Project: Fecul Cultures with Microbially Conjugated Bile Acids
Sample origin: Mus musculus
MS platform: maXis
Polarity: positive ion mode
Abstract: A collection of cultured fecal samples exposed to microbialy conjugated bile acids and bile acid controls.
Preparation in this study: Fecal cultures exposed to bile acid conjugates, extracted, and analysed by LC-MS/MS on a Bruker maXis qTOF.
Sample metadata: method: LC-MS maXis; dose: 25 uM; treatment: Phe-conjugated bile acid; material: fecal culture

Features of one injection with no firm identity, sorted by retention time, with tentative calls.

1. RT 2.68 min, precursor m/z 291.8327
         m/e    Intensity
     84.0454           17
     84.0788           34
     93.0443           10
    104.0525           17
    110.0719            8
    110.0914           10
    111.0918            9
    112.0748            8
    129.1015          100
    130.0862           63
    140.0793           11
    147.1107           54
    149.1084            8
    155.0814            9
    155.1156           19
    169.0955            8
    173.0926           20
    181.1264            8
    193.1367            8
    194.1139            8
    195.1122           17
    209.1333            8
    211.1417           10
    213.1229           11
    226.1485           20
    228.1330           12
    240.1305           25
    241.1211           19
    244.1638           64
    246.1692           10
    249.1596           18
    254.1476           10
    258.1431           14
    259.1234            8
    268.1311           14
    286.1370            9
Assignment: Fragments with one fitting formula: 84.0788 C5H10N+.

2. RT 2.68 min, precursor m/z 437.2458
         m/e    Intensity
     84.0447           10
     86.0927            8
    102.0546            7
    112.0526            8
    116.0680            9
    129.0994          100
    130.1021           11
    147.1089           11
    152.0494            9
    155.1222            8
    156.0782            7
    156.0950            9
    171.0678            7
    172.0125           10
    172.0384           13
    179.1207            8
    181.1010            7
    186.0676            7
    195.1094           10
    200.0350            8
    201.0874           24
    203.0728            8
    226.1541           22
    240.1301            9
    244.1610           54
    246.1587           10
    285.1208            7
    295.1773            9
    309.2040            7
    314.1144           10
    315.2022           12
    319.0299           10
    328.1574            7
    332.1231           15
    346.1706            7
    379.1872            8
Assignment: Fragments with one fitting formula: 116.0680 C5H10NO2+, 102.0546 C4H8NO2+, 84.0447 C4H6NO+.

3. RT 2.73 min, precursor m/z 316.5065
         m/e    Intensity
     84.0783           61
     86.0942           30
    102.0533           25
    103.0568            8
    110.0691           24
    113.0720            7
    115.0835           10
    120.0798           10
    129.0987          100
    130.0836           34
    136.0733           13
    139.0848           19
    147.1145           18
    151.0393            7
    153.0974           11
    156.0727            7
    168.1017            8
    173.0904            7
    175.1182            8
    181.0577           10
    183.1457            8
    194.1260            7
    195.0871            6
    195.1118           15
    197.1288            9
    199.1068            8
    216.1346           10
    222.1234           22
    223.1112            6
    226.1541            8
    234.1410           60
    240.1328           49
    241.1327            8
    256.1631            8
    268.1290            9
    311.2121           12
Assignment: Fragments with one fitting formula: 102.0533 C4H8NO2+, 86.0942 C5H12N+, 84.0783 C5H10N+.

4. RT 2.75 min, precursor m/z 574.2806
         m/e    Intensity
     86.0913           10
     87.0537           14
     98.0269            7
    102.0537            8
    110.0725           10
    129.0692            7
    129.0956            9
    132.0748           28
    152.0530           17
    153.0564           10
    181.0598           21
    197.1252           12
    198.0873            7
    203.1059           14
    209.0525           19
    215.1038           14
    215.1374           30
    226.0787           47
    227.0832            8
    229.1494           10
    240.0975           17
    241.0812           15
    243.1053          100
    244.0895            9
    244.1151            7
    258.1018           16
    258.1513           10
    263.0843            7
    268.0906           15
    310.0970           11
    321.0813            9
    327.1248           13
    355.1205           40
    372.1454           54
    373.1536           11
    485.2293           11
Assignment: Fragments with one fitting formula: 129.0692 C10H9+, 102.0537 C4H8NO2+, 87.0537 C3H7N2O+.

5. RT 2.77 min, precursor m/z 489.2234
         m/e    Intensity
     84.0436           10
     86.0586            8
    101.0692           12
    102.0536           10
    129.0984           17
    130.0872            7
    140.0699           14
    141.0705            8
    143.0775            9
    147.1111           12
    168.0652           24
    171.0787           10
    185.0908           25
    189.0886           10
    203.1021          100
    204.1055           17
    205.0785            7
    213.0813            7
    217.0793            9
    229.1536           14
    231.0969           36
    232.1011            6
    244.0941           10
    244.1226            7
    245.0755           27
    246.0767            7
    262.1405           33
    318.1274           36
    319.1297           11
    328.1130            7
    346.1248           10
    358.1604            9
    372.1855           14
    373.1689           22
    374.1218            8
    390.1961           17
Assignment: Fragments with one fitting formula: 102.0536 C4H8NO2+, 101.0692 C4H9N2O+, 86.0586 C4H8NO+.

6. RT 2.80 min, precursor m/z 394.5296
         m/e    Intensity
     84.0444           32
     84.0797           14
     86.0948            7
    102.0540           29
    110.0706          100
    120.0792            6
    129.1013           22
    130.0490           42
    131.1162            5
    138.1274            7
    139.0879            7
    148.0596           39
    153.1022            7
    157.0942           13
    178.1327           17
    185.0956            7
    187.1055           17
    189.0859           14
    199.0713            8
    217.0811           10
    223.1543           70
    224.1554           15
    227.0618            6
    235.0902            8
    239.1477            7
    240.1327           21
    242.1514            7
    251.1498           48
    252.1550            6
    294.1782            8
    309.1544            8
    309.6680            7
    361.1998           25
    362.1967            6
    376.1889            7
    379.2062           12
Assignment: Fragments with one fitting formula: 153.1022 C8H13N2O+, 138.1274 C9H16N+, 102.0540 C4H8NO2+, 86.0948 C5H12N+, 84.0797 C5H10N+, 84.0444 C4H6NO+.

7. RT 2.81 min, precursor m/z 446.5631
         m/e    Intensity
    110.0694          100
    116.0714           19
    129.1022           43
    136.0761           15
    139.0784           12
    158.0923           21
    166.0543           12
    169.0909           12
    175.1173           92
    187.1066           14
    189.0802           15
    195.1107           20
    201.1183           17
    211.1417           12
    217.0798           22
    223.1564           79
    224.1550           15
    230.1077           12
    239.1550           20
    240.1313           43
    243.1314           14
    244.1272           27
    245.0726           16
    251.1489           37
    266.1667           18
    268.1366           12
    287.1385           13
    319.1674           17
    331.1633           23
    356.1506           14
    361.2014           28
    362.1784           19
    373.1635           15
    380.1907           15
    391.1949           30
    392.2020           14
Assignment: Fragments with one fitting formula: 129.1022 C6H13N2O+.

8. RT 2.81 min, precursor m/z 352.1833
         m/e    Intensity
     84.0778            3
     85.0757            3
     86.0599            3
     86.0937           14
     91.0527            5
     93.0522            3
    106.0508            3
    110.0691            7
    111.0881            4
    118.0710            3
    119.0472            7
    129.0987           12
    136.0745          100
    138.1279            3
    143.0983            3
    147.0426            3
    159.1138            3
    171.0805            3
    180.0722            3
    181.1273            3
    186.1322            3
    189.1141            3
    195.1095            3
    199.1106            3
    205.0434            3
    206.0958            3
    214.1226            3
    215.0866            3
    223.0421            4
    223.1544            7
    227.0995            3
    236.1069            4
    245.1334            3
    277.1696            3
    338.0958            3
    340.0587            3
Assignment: Tentative composition C17H26N3O5+.
Structure candidates for C17H25N3O5 [M+H]+, most likely first: Tyr-Leu-Gly, CC(C)CC(NC(=O)C(N)Cc1ccc(O)cc1)C(=O)NCC(=O)O: 20% | Tyr-Gly-Ile, CCC(C)C(NC(=O)CNC(=O)C(N)Cc1ccc(O)cc1)C(=O)O: 7% | Tyr-Ile-Gly, CCC(C)C(NC(=O)C(N)Cc1ccc(O)cc1)C(=O)NCC(=O)O: 5% | Tyr-Gly-Leu, CC(C)CC(NC(=O)CNC(=O)C(N)Cc1ccc(O)cc1)C(=O)O: 3% | not listed: 65%
Assigned peaks: 91.0527: C7H7+ | 110.0691: C5H8N3+ | 119.0472: C8H7O+ | 136.0745: C8H10NO+ | 236.1069: C16H14NO+

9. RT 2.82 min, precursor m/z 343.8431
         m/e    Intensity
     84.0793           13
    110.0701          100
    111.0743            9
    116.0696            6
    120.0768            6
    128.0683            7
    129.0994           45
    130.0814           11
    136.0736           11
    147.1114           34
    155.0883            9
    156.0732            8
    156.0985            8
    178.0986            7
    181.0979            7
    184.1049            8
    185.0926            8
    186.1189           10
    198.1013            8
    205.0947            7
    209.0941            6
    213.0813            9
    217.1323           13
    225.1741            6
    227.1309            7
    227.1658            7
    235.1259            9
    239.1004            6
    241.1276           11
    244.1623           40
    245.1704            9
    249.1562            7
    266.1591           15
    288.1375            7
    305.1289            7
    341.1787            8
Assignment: Fragments with one fitting formula: 116.0696 C5H10NO2+, 84.0793 C5H10N+.

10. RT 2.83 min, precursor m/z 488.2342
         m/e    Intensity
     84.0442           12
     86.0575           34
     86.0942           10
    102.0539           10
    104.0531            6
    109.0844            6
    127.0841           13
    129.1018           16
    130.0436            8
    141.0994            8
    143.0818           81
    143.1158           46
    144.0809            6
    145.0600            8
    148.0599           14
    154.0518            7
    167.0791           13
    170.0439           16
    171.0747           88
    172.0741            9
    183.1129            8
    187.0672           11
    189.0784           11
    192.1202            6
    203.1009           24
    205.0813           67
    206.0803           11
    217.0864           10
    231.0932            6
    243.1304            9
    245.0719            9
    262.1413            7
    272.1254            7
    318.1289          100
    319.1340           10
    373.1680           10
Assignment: Ion C20H34N5O9+, likely [M+H]+ of C20H33N5O9; structure open.
Structure candidates for C20H33N5O9 [M+H]+, most likely first: CC(C)CC(NC(=O)CN)C(=O)N1CC(O)CC1C(=O)NCC(=O)NC(CCC(=O)O)C(=O)O: 25% | CCC(C)C(NC(=O)CN)C(=O)N1CC(O)CC1C(=O)NCC(=O)NC(CCC(=O)O)C(=O)O (in silico): 3% | not listed: 72%
Assigned peaks: 84.0442: C4H6NO+ | 86.0942: C5H12N+ | 102.0539: C4H8NO2+ | 129.1018: C6H13N2O+ | 143.1158: C7H15N2O+ | 144.0809: C10H10N+ | 145.0600: C5H9N2O3+ | 167.0791: C8H11N2O2+ | 171.0747: C7H11N2O3+ | 172.0741: C11H10NO+ | 203.1009: C8H15N2O4+ | 205.0813: C7H13N2O5+ | 206.0803: C11H12NO3+ | 243.1304: C11H19N2O4+ | 262.1413: C15H20NO3+ | 373.1680: C15H25N4O7+

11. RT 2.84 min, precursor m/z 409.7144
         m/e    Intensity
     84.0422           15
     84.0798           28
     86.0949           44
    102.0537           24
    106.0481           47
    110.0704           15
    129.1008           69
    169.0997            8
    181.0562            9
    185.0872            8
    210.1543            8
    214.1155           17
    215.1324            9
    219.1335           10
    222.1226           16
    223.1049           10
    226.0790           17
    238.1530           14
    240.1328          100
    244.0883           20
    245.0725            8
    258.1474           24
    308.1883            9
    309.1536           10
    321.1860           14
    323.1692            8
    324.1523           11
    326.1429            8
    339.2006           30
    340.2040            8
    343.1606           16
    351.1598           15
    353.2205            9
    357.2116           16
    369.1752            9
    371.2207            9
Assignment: Fragments with one fitting formula: 106.0481 C3H8NO3+, 102.0537 C4H8NO2+, 86.0949 C5H12N+, 84.0798 C5H10N+.

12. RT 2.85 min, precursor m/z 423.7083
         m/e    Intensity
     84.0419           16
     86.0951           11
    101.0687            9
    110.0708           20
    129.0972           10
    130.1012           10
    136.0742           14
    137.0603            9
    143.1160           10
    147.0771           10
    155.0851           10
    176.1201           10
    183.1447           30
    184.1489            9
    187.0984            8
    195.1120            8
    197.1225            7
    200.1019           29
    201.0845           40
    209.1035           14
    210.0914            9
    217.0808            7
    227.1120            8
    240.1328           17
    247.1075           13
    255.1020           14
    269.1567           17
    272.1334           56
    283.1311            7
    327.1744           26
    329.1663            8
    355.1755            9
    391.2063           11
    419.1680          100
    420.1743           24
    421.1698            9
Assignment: Fragments with one fitting formula: 101.0687 C4H9N2O+, 86.0951 C5H12N+.

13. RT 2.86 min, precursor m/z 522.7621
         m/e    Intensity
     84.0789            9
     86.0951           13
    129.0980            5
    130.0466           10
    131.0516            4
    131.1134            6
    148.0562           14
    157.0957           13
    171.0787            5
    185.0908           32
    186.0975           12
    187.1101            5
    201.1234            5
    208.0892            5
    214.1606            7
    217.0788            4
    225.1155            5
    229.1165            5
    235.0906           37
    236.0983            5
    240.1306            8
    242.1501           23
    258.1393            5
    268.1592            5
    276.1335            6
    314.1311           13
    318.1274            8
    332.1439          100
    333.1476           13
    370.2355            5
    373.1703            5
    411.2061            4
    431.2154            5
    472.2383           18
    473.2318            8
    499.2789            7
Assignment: Fragments with one fitting formula: 86.0951 C5H12N+, 84.0789 C5H10N+.

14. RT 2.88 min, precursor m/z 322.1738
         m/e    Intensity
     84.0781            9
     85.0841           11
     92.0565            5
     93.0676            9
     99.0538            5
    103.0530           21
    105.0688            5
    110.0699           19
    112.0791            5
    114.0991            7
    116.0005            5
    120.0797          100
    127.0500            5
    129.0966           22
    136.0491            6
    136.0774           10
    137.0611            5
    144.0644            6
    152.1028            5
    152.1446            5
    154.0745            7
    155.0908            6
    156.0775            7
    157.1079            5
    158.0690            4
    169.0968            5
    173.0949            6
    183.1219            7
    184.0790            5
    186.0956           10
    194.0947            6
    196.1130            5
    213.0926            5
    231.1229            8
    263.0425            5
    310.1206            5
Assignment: Ion C16H24N3O4+, likely [M+H]+ of C16H23N3O4; structure open. A better scan would help confirm this.
Structure candidates for C16H23N3O4 [M+H]+, most likely first: Val-Phe-Gly, CC(C)C(N)C(=O)NC(Cc1ccccc1)C(=O)NCC(=O)O: 13% | Phe-Val-Gly, CC(C)C(NC(=O)C(N)Cc1ccccc1)C(=O)NCC(=O)O: 8% | Val-Gly-Phe, CC(C)C(N)C(=O)NCC(=O)NC(Cc1ccccc1)C(=O)O: 6% | Phe-Gly-Val, CC(C)C(NC(=O)CNC(=O)C(N)Cc1ccccc1)C(=O)O: 5% | not listed: 68%
Assigned peaks: 93.0676: C7H9+ | 99.0538: C4H7N2O+ | 103.0530: C8H7+ | 105.0688: C8H9+ | 110.0699: C5H8N3+ | 120.0797: C8H10N+ | 127.0500: C5H7N2O2+ | 136.0491: C6H6N3O+ | 144.0644: C6H10NO3+ | 152.1028: C4H14N3O3+ | 156.0775: C11H10N+ | 158.0690: C9H8N3+ | 169.0968: C8H13N2O2+ | 173.0949: C12H13O+ | 194.0947: C14H12N+

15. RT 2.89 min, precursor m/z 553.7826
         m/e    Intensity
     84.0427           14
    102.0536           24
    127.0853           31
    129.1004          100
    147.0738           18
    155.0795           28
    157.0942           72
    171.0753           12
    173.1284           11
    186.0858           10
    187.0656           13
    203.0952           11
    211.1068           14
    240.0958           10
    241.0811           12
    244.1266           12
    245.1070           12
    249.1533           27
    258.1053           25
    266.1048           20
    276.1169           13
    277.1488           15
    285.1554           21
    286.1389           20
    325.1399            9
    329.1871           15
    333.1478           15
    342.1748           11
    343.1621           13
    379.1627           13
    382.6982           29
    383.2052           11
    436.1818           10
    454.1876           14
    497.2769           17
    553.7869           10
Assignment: Fragments with one fitting formula: 147.0738 C5H11N2O3+, 102.0536 C4H8NO2+.
